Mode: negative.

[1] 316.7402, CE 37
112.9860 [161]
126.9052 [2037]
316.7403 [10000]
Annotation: Likely inorganic or metal-containing ion. Estimated probability 0.65. RT = 28.5 min

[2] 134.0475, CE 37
72.5044 [1186]
88.4082 [512]
89.4219 [530]
91.6099 [456]
107.0367 [3372] <C4H3N4- (loss of HCN)>
125.6555 [545]
134.0479 [10000] <C5H4N5- precursor>
Annotation: Tentatively Adenine, Nc1nc[nH]c2ncnc1-2 (C5H5N5, [M-H]-). This scan alone may not settle the call. Estimated probability 0.56. RT = 28.5 min.
Chance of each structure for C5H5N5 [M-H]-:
  Adenine, Nc1nc[nH]c2ncnc1-2: 0.56
  1H-Pyrazolo[3,4-d]pyrimidin-4-amine, Nc1ncnc2[nH]ncc12: 0.10
  none of these: 0.34

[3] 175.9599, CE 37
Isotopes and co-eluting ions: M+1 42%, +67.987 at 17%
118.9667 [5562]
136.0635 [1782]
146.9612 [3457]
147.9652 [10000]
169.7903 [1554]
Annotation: Likely inorganic or metal-containing ion. This scan alone may not settle the call. Estimated probability 0.78. RT = 28.5 min

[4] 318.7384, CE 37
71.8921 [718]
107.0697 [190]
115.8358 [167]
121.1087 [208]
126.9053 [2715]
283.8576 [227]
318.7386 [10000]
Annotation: Likely inorganic or metal-containing ion. Estimated probability 0.65. RT = 28.4 min

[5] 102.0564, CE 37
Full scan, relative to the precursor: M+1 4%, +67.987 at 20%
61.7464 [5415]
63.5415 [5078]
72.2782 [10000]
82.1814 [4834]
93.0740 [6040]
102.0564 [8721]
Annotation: Tentative composition C4H8NO2-. Possibly formed in the source. Much of the strong signal is not assigned to this ion. RT = 28.5 min

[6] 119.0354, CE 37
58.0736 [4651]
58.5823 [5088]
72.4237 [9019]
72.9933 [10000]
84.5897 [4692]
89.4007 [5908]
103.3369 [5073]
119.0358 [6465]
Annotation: The ion is C4H7O4-. This scan alone may not settle the call. Much of the strong signal is not assigned to this ion. RT = 28.5 min

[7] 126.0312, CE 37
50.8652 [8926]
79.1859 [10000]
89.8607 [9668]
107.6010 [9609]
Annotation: Tentative composition C4H4N3O2-. This scan alone may not settle the call. Much of the strong signal is not assigned to this ion. The spectrum may be mixed. RT = 28.5 min

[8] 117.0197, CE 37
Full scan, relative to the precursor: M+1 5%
65.1305 [1392]
73.0296 [10000] <C3H5O2- (loss of CO2)>
80.4151 [1581]
92.3598 [1453]
117.0213 [2068]
Annotation: The ion is C4H5O4-. This scan alone may not settle the call. Estimated probability 0.98. RT = 28.4 min

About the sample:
Sample origin: Mus musculus
Instrument: Thermo Q Exactive Plus Orbitrap
Treatment: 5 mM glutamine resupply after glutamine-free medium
Genotype: wild type
Time: 60 min after glutamine
Material: primary hepatocytes
Run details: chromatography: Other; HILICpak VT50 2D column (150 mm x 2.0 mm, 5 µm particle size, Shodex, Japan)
Study: GLS2KO vs WT mouse hepatocytes
Repository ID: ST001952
